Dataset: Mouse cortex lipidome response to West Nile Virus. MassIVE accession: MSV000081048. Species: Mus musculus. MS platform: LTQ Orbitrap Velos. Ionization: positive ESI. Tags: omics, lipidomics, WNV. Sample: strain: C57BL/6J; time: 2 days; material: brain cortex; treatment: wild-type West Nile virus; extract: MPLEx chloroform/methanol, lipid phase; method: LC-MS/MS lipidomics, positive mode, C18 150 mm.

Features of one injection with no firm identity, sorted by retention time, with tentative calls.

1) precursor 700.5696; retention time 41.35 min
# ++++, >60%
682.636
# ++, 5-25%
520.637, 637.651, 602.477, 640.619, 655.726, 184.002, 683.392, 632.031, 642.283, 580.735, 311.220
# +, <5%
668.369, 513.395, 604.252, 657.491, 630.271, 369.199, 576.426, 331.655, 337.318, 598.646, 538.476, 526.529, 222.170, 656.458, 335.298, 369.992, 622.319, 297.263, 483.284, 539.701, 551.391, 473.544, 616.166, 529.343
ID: Best ion formula, uncertain: C40H78NO8+. Some main peaks are unassigned, so the spectrum may be mixed.

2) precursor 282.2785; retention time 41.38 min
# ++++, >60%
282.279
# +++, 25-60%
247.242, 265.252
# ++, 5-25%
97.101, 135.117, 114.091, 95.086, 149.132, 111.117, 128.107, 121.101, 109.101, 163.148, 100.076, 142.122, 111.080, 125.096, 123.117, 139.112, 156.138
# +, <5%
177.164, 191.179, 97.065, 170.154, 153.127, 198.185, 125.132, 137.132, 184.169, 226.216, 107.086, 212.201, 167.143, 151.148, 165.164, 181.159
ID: A weak lead: FA 18:1 amide, C18H35NO, [M+H]+.
Peak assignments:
  95.086 C7H11+
  97.065 C6H9O+
  97.101 C7H13+
  100.076 C5H10NO+
  107.086 C8H11+
  109.101 C8H13+
  111.080 C7H11O+
  111.117 C8H15+
  114.091 C6H12NO+
  121.101 C9H13+
  123.117 C9H15+
  125.096 C8H13O+
  125.132 C9H17+
  128.107 C7H14NO+
  135.117 C10H15+
  137.132 C10H17+
  139.112 C9H15O+
  142.122 C8H16NO+
  149.132 C11H17+
  151.148 C11H19+
  153.127 C10H17O+
  156.138 C9H18NO+
  165.164 C12H21+
  167.143 C11H19O+
  170.154 C10H20NO+
  181.159 C12H21O+
  184.169 C11H22NO+
  198.185 C12H24NO+
  212.201 C13H26NO+
  226.216 C14H28NO+
  247.242 C18H31+
  265.252 C18H33O+
  282.279 precursor

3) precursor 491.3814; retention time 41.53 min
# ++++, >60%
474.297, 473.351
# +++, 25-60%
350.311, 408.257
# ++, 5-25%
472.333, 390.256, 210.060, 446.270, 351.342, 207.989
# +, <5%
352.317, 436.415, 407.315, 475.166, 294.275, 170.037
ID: Best ion formula, uncertain: C29H51N2O4+. This scan alone may not settle the call.

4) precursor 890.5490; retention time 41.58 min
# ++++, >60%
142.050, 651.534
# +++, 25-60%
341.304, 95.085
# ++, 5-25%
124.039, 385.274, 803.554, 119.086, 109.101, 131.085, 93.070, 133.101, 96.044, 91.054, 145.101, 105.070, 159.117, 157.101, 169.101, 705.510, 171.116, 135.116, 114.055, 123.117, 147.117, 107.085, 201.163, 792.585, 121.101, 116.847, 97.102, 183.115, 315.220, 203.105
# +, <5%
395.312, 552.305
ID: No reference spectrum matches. Formula: undetermined. Low-mass fragments fit 171.116 C13H15+, 169.101 C13H13+, 159.117 C12H15+, 157.101 C12H13+, 147.117 C11H15+, 145.101 C11H13+, 142.050 C6H8NO3+, 133.101 C10H13+, 131.085 C10H11+, 123.117 C9H15+, 121.101 C9H13+, 119.086 C9H11+, 114.055 C5H8NO2+, 109.101 C8H13+, 107.085 C8H11+, 105.070 C8H9+, 96.044 C5H6NO+, 95.085 C7H11+, 93.070 C7H9+, 91.054 C7H7+.

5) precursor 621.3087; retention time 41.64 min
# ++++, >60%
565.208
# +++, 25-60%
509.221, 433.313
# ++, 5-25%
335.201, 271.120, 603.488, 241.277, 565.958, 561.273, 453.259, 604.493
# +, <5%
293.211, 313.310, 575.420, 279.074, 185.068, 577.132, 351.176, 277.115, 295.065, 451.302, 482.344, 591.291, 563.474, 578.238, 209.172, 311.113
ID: The ion is C33H51O7P2+. This scan alone may not settle the call.

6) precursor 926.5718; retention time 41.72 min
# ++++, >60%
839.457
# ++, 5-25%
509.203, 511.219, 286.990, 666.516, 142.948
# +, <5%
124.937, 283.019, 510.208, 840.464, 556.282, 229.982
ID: Best ion formula, uncertain: C49H85NO13P+. Another ion of the same compound would help confirm this.

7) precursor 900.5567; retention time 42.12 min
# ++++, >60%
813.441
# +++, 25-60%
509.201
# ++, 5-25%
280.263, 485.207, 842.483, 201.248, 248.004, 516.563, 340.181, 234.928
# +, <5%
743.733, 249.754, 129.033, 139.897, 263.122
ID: Best ion formula, uncertain: C47H83NO13P+. Another ion of the same compound would help confirm this.

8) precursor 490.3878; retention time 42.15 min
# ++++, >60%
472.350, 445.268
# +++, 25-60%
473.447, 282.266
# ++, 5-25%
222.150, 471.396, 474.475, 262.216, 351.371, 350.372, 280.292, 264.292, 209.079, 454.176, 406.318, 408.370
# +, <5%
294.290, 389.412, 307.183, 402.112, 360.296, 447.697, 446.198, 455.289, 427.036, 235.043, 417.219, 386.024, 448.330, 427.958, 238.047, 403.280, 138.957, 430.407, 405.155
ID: Best ion formula, uncertain: C30H52NO4+.

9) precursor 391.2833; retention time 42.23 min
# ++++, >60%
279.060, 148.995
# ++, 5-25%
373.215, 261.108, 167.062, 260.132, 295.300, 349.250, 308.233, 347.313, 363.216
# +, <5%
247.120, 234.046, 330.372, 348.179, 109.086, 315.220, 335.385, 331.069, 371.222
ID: Best ion formula, uncertain: C24H39O4+. This scan alone may not settle the call. Some main peaks are unassigned, so the spectrum may be mixed.

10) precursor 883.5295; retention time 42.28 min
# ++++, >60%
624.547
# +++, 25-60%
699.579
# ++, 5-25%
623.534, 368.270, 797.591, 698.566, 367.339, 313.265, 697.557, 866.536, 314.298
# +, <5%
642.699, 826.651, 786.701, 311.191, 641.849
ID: Likely the lipid PI 38:6 (C47H79O13P, [M+H]+). This scan alone may not settle the call.
Peak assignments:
  624.547 C42H72O3+•

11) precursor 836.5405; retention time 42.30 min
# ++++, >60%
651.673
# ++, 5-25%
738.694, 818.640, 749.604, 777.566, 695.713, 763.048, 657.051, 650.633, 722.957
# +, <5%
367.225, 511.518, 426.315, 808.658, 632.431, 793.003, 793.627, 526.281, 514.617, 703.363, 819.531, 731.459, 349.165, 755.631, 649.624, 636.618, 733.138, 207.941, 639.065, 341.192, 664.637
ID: Best ion formula, uncertain: C46H79NO10P+. This scan alone may not settle the call. Some main peaks are unassigned, so the spectrum may be mixed.

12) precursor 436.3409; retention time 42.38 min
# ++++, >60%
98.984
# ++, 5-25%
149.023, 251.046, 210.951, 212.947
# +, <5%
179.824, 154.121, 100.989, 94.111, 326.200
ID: Best ion formula, uncertain: C26H46NO4+. Some main peaks are unassigned, so the spectrum may be mixed.

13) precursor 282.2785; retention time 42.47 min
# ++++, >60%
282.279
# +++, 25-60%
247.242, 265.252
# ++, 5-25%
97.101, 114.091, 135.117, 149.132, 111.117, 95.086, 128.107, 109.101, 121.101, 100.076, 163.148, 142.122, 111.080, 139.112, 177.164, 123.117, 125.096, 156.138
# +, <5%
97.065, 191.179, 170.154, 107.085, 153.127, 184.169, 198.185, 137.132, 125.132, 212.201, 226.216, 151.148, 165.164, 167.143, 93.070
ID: A weak lead: FA 18:1 amide, C18H35NO, [M+H]+.
Peak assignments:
  93.070 C7H9+
  95.086 C7H11+
  97.065 C6H9O+
  97.101 C7H13+
  100.076 C5H10NO+
  107.085 C8H11+
  109.101 C8H13+
  111.080 C7H11O+
  111.117 C8H15+
  114.091 C6H12NO+
  121.101 C9H13+
  123.117 C9H15+
  125.096 C8H13O+
  125.132 C9H17+
  128.107 C7H14NO+
  135.117 C10H15+
  137.132 C10H17+
  139.112 C9H15O+
  142.122 C8H16NO+
  149.132 C11H17+
  151.148 C11H19+
  153.127 C10H17O+
  156.138 C9H18NO+
  165.164 C12H21+
  167.143 C11H19O+
  170.154 C10H20NO+
  184.169 C11H22NO+
  198.185 C12H24NO+
  212.201 C13H26NO+
  226.216 C14H28NO+
  247.242 C18H31+
  265.252 C18H33O+
  282.279 precursor

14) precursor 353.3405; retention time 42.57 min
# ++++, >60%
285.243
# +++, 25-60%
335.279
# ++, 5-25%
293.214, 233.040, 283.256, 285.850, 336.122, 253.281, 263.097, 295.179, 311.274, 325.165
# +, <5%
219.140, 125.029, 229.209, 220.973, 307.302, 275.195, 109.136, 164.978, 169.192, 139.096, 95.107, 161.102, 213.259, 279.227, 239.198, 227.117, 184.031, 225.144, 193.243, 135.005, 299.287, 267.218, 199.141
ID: The ion is C23H45O2+. This scan alone may not settle the call. Some main peaks are unassigned, so the spectrum may be mixed.

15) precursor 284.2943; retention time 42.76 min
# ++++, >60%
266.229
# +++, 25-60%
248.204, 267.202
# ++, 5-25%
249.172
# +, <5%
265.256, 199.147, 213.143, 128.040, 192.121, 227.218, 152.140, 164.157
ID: Best ion formula, uncertain: C18H38NO+. This scan alone may not settle the call. Some main peaks are unassigned, so the spectrum may be mixed.

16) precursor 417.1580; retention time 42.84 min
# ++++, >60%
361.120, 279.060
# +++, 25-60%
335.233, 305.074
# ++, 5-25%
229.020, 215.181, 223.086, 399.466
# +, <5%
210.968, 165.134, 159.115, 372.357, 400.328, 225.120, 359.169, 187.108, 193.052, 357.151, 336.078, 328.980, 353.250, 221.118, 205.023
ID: Best ion formula, uncertain: C19H31O6P2+. This scan alone may not settle the call. Some main peaks are unassigned, so the spectrum may be mixed.
